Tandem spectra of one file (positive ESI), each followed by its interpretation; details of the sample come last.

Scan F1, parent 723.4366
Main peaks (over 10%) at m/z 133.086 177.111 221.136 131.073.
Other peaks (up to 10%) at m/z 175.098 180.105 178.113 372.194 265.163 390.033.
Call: [M+H]+ of C32H66O17, probably HO-PEG16-OH, OCCOCCOCCOCCOCCOCCOCCOCCOCCOCCOCCOCCOCCOCCOCCOCCO. tR 264 s.
Structure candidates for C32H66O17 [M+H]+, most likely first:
  HO-PEG16-OH, OCCOCCOCCOCCOCCOCCOCCOCCOCCOCCOCCOCCOCCOCCOCCOCCO (0.82)
  not listed (0.18)
Peak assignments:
  265.163 C12H25O6+ (*CCOCCOCCOCCOCCOCCO)
  221.136 C10H21O5+ (*CCOCCOCCOCCOCCO)
  177.111 C8H17O4+ (*CCOCCOCCOCCO)
  133.086 C6H13O3+ (*CCOCCOCCO)

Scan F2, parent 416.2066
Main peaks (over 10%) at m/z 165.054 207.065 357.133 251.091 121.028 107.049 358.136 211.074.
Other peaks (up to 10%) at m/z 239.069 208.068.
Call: Best ion formula, uncertain: C23H30NO6+. tR 268 s.
Peak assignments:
  357.133 C20H21O6+
  251.091 C13H15O5+
  239.069 C15H11O3+
  211.074 C14H11O2+
  207.065 C11H11O4+
  165.054 C9H9O3+
  121.028 C7H5O2+
  107.049 C7H7O+

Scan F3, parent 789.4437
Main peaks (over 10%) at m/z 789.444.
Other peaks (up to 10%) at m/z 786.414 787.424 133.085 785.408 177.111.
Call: Composition C34H70NaO18+; not identified further. This ion alone may not settle the call. tR 270 s.

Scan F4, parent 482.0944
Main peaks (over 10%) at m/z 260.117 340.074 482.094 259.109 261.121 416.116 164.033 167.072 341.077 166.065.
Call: [M+H]+ of C22H19N5O4S2, probably O=S(=O)(Nc1ccccn1)c1ccc(Nc2ccc(S(=O)(=O)Nc3ccccn3)cc2)cc1. Class: Benzene and substituted derivatives. tR 273 s.
Structure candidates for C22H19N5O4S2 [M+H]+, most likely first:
  O=S(=O)(Nc1ccccn1)c1ccc(Nc2ccc(S(=O)(=O)Nc3ccccn3)cc2)cc1 (0.72)
  not listed (0.28)
Peak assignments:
  482.094 precursor
  416.116 C22H18N5O2S+
  164.033 C8H6NO3+

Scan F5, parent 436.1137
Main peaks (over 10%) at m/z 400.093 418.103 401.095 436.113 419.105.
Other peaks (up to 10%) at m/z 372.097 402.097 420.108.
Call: Ranked ion formulas (unconfirmed): C22H18N3O7+ (90% of fragment height). Losses from the precursor: H2O to 418.103, 2 H2O to 400.093. tR 274 s.

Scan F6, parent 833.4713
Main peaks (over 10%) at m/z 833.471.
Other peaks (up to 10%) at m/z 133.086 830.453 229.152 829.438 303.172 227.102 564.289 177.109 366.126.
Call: Best ion formula, uncertain: C36H74NaO19+. This ion alone may not settle the call. tR 277 s.

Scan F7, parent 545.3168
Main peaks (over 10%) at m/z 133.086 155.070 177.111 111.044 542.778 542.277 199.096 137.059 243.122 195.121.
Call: Ranked ion formulas (unconfirmed): C24H49O13+ (78% of fragment height). tR 278 s.

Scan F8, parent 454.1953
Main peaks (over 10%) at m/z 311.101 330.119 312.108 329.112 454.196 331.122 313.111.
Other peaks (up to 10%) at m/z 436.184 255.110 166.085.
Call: Ranked ion formulas (unconfirmed): C24H28N3O6+ (98% of fragment height). The first would be C24H27N3O6 as [M+H]+. Assuming C24H28N3O6+: fragments: 436.184 C24H26N3O5+, 329.112 C17H17N2O5+, 311.101 C17H15N2O4+, 255.110 C15H15N2O2+, 166.085 C9H12NO2+. tR 282 s.

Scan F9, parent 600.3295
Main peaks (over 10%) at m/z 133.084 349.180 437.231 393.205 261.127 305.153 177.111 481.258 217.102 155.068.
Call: Ranked ion formulas (unconfirmed): C37H46NO6+ (97% of fragment height). tR 286 s.

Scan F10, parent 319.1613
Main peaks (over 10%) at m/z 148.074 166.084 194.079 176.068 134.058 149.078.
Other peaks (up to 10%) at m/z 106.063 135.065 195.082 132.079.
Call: Likely formula C17H22N2O4 ([M+H]+, ion C17H23N2O4+). tR 288 s.
Peak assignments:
  194.079 C10H12NO3+
  176.068 C10H10NO2+
  166.084 C9H12NO2+
  148.074 C9H10NO+
  135.065 C5H11O4+
  134.058 C8H8NO+
  132.079 C9H10N+
  106.063 C7H8N+

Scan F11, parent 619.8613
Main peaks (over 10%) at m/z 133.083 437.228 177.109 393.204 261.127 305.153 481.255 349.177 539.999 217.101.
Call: Likely inorganic or metal-containing ion. A better scan would help confirm this. tR 289 s.

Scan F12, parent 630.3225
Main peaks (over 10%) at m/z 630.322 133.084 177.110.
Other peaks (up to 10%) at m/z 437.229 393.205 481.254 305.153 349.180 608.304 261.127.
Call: Ranked ion formulas (unconfirmed): C32H49NNaO10+ (91% of fragment height). tR 289 s.

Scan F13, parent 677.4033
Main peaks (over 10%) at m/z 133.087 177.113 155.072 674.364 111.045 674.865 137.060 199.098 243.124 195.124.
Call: No annotation. tR 299 s.

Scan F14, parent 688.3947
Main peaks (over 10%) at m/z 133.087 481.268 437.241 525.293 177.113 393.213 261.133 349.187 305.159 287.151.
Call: Ranked ion formulas (unconfirmed): C38H59NO8P+ (100% of fragment height). tR 300 s.

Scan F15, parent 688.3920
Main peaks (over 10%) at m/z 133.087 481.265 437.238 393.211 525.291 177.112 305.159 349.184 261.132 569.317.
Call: Ranked ion formulas (unconfirmed): C34H58NO13+ (100% of fragment height). tR 301 s.

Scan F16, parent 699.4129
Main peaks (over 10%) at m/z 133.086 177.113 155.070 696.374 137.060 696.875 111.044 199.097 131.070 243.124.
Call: Ranked ion formulas (unconfirmed): C42H53F2N4O3+ (91% of fragment height); C33H63O15+ (83% of fragment height). tR 302 s.

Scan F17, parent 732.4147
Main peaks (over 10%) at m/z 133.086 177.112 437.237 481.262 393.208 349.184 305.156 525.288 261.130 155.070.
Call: Ranked ion formulas (unconfirmed): C36H62NO14+ (97% of fragment height). tR 305 s.

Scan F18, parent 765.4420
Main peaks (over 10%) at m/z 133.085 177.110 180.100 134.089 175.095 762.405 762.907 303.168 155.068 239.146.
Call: No confident match or formula. tR 312 s.

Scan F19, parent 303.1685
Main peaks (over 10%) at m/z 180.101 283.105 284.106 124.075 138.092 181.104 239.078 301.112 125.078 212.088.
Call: Best ion formula, uncertain: C17H23N2O3+. A better scan would help confirm this. Some main peaks are unassigned, so the spectrum may be mixed. tR 314 s.

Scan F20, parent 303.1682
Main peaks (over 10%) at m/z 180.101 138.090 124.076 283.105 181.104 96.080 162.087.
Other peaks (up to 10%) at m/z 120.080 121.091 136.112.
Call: Likely formula C17H22N2O3 ([M+H]+, ion C17H23N2O3+). A better scan would help confirm this. tR 317 s.
Peak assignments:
  180.101 C10H14NO2+
  138.090 C8H12NO+
  136.112 C9H14N+
  124.076 C7H10NO+
  120.080 C8H10N+
  96.080 C6H10N+

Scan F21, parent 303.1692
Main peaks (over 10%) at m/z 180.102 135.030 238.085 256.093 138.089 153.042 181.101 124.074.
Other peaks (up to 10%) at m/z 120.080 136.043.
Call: Likely formula C17H22N2O3 ([M+H]+, ion C17H23N2O3+). A better scan would help confirm this. tR 322 s.
Peak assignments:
  181.101 C14H13+
  180.102 C10H14NO2+
  138.089 C8H12NO+
  124.074 C7H10NO+
  120.080 C8H10N+

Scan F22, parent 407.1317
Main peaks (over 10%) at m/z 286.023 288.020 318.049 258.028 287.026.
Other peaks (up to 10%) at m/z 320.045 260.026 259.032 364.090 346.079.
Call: C20H23ClN2O5, seen as [M+H]+; assigned to Amlodipine metabolite M9, CCOC(=O)c1c(COCCN)nc(C)c(C(=O)OC)c1-c1ccccc1Cl. Some main peaks are unassigned, so the spectrum may be mixed. tR 329 s.

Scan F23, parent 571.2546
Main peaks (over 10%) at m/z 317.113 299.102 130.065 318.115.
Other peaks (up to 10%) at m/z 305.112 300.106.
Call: Likely formula C32H34N4O6 ([M+H]+, ion C32H35N4O6+). tR 334 s.
Peak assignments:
  305.112 C15H17N2O5+
  130.065 C9H8N+

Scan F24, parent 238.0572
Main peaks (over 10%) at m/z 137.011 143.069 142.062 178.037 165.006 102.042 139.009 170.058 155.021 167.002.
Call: Losses from the precursor: C2H4O2 to 178.037. tR 361 s.

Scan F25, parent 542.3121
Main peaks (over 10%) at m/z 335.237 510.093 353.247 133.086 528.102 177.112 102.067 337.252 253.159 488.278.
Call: Losses from the precursor: 3 H2O to 488.278. tR 424 s.

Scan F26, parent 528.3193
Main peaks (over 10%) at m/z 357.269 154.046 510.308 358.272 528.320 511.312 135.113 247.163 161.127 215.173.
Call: Ranked ion formulas (unconfirmed): C31H43N3NaO3+ (100% of fragment height). Losses from the precursor: H2O to 510.308. tR 439 s.

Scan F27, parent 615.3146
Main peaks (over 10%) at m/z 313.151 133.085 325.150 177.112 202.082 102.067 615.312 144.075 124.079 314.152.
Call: Likely formula C33H44N4O6 ([M+Na]+, ion C33H44N4NaO6+). tR 445 s.
Structure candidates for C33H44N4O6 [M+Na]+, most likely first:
  Urobilinogen, CCC1=C(C)C(Cc2[nH]c(Cc3[nH]c(CC4NC(=O)C(C)=C4CC)c(C)c3CCC(=O)O)c(CCC(=O)O)c2C)NC1=O (0.53)
  CCC1=C(C)C(Cc2[nH]c(Cc3[nH]c(CC4NC(=O)C(CC)=C4C)c(C)c3CCC(=O)O)c(CCC(=O)O)c2C)NC1=O (0.10)
  not listed (0.37)

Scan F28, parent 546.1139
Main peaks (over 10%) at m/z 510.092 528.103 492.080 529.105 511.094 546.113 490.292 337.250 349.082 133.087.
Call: Likely formula C27H19N3O10 ([M+H]+, ion C27H20N3O10+). tR 445 s.
Structure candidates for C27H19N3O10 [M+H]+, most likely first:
  O=C(O)c1cc(N=C2C=C(Nc3ccc(O)c(C(=O)O)c3)C(=Nc3ccc(O)c(C(=O)O)c3)C=C2O)ccc1O (0.13)
  not listed (0.87)
Peak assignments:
  546.113 precursor
  528.103 C27H18N3O9+
  510.092 C27H16N3O8+
  492.080 C27H14N3O7+

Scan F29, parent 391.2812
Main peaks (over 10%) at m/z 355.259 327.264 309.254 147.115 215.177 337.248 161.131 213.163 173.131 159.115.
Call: Best ion formula, uncertain: C24H39O4+. A better scan would help confirm this. tR 449 s.
Peak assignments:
  355.259 C24H35O2+
  337.248 C24H33O+
  327.264 C23H35O+
  309.254 C23H33+
  215.177 C16H23+
  213.163 C16H21+
  173.131 C13H17+
  161.131 C12H17+
  159.115 C12H15+
  147.115 C11H15+

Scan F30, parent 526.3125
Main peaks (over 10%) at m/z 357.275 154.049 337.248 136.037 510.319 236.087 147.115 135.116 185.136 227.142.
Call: Best ion formula, uncertain: C31H44NO6+. This ion alone may not settle the call. tR 450 s.
Peak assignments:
  357.275 C24H37O2+
  337.248 C24H33O+
  227.142 C16H19O+
  154.049 C7H8NO3+
  147.115 C11H15+
  136.037 C7H6NO2+
  135.116 C10H15+

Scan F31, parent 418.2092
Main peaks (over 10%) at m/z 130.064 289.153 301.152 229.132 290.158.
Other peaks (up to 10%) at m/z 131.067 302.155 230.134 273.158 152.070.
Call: Likely formula C25H27N3O3 ([M+H]+, ion C25H28N3O3+). tR 453 s.
Peak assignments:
  301.152 C17H21N2O3+
  289.153 C16H21N2O3+
  273.158 C16H21N2O2+
  229.132 C14H17N2O+
  152.070 C8H10NO2+
  130.064 C9H8N+

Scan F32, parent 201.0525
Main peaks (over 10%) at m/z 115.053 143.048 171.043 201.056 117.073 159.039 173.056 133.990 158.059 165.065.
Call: Composition C12H9O3+; not identified further. A better scan would help confirm this. tR 455 s.

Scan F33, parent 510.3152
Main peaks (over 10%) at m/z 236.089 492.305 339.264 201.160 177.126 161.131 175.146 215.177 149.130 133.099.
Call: Best ion formula, uncertain: C31H44NO5+. tR 455 s.
Structure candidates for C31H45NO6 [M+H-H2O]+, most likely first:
  CC(CCC(=O)Nc1ccc(O)c(C(=O)O)c1)C1CCC2C3CCC4CC(O)CCC4(C)C3CC(O)C12C (in silico) (0.20)
  not listed (0.80)
Peak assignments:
  492.305 C31H42NO4+
  339.264 C24H35O+
  236.089 C12H14NO4+
  215.177 C16H23+
  177.126 C12H17O+
  175.146 C13H19+
  161.131 C12H17+
  149.130 C11H17+

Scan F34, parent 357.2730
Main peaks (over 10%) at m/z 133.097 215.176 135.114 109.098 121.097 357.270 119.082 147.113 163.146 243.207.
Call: Best ion formula, uncertain: C19H37N2O4+. This spectrum alone may not be enough to confirm it. tR 459 s.
Peak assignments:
  357.270 precursor
  243.207 C13H27N2O2+
  163.146 C12H19+
  147.113 C6H15N2O2+
  133.097 C5H13N2O2+
  121.097 C4H13N2O2+
  119.082 C4H11N2O2+

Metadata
The study covers: Homo sapiens, Rattus norvegicus
MS platform: maXis
Preparation in this study: Stool extracts, C18 reversed-phase UHPLC, Bruker maXis Impact QTOF, positive polarity LC-MS/MS.
Method: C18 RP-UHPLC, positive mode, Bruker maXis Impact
Material: stool
Project: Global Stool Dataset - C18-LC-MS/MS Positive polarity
Keywords: Stool
Repository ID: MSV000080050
